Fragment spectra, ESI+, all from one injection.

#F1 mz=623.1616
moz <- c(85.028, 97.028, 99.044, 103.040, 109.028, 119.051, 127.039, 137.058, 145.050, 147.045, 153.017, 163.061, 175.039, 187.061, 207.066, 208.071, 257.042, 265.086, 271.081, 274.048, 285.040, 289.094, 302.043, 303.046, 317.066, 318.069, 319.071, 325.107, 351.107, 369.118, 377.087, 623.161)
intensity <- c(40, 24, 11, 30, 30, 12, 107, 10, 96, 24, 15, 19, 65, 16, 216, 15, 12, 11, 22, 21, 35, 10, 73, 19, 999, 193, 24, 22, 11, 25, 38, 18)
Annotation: Main product ions: 317.066 C16H13O7+, 207.066 C11H11O4+. [M+H]+ of C28H30O16; a weak lead is COc1cc(-c2oc3cc(O)cc(O)c3c(=O)c2OC2OC(COC(=O)CC(C)(O)CC(=O)O)C(O)C(O)C2O)ccc1O or something close to it. Eluted at 3.0 min.
Structure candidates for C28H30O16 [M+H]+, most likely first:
  COc1cc(-c2oc3cc(O)cc(O)c3c(=O)c2OC2OC(COC(=O)CC(C)(O)CC(=O)O)C(O)C(O)C2O)ccc1O, p=23%
  not listed, p=77%

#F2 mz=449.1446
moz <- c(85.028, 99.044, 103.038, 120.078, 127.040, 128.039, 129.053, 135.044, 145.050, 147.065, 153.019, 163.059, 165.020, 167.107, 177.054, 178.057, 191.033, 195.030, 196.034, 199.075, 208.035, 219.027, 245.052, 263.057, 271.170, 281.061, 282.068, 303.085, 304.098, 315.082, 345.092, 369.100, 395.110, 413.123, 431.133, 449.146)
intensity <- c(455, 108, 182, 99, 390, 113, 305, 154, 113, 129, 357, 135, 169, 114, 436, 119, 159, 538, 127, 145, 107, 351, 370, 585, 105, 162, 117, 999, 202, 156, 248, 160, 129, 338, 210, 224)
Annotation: Likely formula C22H24O10 ([M+H]+, ion C22H25O10+). Eluted at 2.7 min.

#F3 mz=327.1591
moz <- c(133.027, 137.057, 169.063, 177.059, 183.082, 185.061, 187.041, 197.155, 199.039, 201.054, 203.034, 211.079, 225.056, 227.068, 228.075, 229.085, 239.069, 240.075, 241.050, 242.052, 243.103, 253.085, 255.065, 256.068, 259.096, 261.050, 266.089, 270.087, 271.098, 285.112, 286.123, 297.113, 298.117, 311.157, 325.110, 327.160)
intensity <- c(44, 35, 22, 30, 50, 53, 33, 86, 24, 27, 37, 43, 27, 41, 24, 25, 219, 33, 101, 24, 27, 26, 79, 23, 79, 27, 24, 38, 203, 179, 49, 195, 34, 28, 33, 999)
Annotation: Ion formula C20H23O4+; adduct and structure open. This scan alone may not settle the call. Eluted at 3.0 min.

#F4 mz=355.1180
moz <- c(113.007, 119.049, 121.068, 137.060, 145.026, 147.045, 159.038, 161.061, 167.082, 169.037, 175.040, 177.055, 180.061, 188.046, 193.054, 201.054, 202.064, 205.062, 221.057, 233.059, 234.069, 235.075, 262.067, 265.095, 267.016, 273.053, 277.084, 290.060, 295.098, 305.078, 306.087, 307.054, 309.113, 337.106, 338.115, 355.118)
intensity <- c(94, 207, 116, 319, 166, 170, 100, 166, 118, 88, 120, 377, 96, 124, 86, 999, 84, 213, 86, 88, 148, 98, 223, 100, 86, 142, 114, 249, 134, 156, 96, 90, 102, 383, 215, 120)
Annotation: Likely formula C20H18O6 ([M+H]+, ion C20H19O6+). Eluted at 2.7 min.
Structure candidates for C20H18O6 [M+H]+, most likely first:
  COc1cc(C=CC(=O)CC(=O)C=Cc2ccc(O)c(O)c2)ccc1O, p=24%
  COc1cc(C=CC(=O)CC(=O)C=Cc2cccc(O)c2O)ccc1O, p=3%
  not listed, p=73%

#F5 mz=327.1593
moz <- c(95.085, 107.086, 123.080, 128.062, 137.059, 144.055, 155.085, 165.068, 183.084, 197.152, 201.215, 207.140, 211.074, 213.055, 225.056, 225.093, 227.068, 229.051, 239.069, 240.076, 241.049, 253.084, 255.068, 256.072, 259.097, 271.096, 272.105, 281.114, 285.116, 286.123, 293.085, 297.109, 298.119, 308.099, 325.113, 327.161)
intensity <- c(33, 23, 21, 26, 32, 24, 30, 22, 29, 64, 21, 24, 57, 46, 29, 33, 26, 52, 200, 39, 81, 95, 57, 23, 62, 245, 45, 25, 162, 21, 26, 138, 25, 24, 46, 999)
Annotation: Ion formula C20H23O4+; adduct and structure open. This scan alone may not settle the call. Eluted at 3.0 min.

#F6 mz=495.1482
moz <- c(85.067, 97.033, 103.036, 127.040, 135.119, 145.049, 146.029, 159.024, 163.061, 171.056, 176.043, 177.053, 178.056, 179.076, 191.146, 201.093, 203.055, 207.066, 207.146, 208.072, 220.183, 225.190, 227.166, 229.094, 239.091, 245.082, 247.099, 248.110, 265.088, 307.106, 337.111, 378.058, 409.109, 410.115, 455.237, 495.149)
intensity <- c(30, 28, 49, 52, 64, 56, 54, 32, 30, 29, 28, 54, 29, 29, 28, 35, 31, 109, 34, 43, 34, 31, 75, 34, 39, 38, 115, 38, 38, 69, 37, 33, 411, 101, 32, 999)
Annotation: Ion formula probably C21H28NaO12+. This scan alone may not settle the call. Eluted at 2.8 min.

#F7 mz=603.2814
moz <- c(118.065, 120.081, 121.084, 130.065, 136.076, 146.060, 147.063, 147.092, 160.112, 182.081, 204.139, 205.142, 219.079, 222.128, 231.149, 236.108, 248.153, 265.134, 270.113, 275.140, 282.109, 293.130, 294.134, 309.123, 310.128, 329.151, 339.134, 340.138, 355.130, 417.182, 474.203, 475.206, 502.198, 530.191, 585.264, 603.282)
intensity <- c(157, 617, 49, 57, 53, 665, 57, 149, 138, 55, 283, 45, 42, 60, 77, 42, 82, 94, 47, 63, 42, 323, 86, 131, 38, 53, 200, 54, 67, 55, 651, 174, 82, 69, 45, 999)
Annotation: Fragment formulas: 474.203 C27H28N3O5+, 146.060 C9H8NO+. Likely formula C33H38N4O7 ([M+H]+, ion C33H39N4O7+). Eluted at 2.7 min.

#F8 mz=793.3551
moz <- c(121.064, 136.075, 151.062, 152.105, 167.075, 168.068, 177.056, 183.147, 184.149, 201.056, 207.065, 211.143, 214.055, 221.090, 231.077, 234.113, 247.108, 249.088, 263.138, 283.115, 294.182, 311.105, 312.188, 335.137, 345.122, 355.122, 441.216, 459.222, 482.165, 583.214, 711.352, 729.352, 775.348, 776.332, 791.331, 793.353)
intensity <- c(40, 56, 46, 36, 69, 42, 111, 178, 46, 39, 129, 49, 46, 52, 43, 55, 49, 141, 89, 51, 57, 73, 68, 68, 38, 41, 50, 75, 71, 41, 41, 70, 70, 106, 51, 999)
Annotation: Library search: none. Formula: undetermined. By mass alone: 151.062 C6H7N4O+. Eluted at 3.0 min.

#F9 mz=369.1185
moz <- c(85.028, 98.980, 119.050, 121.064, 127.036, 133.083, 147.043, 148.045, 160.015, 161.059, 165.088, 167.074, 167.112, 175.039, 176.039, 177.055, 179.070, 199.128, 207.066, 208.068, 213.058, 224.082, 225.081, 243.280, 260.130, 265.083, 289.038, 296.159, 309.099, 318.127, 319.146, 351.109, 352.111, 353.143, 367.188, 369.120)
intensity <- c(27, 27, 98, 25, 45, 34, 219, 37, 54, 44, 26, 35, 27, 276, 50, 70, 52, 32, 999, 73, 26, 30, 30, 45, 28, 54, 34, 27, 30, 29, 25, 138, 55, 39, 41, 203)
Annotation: [M+H-H2O]+ of C17H22O10; a weak lead is Sinapoylhexoside, COc1cc(C=CC(=O)OC2OC(CO)C(O)C(O)C2O)cc(OC)c1O or something close to it. Class: Cinnamic acids and derivatives. This scan alone may not settle the call. Eluted at 2.8 min.
Structure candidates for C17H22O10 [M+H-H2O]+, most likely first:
  COc1cc(C=CC(=O)OCC(O)C(O)C(O)C(O)C=O)cc(OC)c1O, p=15%
  COc1cc(C=CC(=O)OCC2OC(O)C(O)C(O)C2O)cc(OC)c1O, p=9%
  Sinapoylhexoside, COc1cc(C=CC(=O)OC2OC(CO)C(O)C(O)C2O)cc(OC)c1O, p=9%
  not listed, p=67%

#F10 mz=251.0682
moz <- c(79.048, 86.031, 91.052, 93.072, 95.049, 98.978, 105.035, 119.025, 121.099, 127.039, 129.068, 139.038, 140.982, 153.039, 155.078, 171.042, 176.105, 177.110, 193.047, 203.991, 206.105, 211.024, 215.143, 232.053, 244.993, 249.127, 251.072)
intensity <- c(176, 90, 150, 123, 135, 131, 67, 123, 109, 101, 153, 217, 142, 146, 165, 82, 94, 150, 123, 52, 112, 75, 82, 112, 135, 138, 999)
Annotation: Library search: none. Formula: undetermined. Mass differences fit C5H8O4 to 119.025. By mass alone: 127.039 C6H7O3+, 95.049 C6H7O+. Eluted at 3.0 min.

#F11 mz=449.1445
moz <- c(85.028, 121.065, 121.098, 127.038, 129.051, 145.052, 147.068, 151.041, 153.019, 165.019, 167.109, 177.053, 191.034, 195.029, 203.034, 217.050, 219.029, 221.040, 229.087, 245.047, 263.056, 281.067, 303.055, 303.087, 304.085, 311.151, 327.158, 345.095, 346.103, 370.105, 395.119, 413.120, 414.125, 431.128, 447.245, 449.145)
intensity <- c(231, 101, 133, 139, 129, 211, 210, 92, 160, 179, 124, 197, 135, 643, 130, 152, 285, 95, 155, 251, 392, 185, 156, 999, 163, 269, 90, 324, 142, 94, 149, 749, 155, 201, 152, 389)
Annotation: Main product ions: 303.087 C16H15O6+, 219.029 C11H7O5+, 195.029 C9H7O5+, 165.019 C8H5O4+, 153.019 C7H5O4+, 85.028 C4H5O2+. Likely formula C22H24O10 ([M+H]+, ion C22H25O10+). Eluted at 2.7 min.

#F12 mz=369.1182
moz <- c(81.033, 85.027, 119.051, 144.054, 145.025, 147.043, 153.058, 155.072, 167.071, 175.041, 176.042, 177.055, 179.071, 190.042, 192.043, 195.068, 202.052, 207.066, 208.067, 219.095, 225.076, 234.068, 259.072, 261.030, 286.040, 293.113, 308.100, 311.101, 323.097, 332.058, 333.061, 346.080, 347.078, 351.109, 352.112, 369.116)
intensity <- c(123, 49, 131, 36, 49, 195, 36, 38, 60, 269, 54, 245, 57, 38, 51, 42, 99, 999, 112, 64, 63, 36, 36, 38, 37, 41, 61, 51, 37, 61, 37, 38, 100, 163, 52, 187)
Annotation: Fragments: 207.066 C11H11O4+, 177.055 C10H9O3+, 81.033 C5H5O+. Likely formula C17H20O9 ([M+H]+, ion C17H21O9+). Class: Cinnamic acids and derivatives. Eluted at 2.9 min.

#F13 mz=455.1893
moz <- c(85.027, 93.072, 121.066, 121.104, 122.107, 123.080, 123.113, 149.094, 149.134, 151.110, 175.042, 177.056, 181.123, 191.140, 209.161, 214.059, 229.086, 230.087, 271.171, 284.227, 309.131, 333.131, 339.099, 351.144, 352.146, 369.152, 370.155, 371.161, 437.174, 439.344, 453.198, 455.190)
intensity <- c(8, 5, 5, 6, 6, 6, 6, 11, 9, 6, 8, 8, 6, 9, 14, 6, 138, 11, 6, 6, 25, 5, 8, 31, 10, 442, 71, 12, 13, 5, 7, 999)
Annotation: Peaks explained: 369.152 C16H26NaO8+, 351.144 C18H23O7+, 309.131 C14H22NaO6+, 229.086 C14H13O3+. Likely formula C20H32O10 ([M+Na]+, ion C20H32NaO10+). Eluted at 3.1 min.

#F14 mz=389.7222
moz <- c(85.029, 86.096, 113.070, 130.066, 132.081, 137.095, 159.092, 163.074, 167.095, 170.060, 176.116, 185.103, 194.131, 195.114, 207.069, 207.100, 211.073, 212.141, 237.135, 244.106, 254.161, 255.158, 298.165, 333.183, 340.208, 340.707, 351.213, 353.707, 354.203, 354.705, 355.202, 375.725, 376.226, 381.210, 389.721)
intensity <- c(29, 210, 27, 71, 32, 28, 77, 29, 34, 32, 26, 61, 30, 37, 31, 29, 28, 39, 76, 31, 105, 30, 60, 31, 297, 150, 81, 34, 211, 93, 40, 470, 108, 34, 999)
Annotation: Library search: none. Formula: undetermined. By mass alone: 159.092 C10H11N2+, 132.081 C9H10N+, 86.096 C5H12N+, 85.029 C4H5O2+. Eluted at 3.0 min.

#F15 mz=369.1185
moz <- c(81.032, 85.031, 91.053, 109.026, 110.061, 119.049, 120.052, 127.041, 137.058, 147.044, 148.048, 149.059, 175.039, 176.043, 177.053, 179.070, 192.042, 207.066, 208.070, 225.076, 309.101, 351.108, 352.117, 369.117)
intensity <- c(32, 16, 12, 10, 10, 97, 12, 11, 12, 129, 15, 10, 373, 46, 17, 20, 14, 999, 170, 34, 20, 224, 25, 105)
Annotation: Ion formula C17H21O9+; adduct and structure open. This scan alone may not settle the call. Eluted at 2.8 min.

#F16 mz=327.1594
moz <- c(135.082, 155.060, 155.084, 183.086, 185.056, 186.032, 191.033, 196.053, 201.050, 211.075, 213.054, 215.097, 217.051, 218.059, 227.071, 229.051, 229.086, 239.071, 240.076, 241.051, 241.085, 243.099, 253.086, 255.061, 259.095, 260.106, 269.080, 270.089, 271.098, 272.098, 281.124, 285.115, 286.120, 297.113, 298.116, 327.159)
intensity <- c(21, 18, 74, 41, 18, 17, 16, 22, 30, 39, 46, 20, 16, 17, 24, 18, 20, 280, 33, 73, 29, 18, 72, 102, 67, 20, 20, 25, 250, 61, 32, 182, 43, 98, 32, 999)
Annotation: Ion formula C20H23O4+; adduct and structure open. This scan alone may not settle the call. Eluted at 2.8 min.

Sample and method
Sample origin: Citrus sinensis
Instrument: maXis 4G
Study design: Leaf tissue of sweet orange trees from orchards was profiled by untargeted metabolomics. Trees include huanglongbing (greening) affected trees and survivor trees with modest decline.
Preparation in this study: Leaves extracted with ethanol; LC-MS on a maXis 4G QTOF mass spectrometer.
Extract: ethanol
Material: leaf
Method: maXis 4G LC-MS
Project: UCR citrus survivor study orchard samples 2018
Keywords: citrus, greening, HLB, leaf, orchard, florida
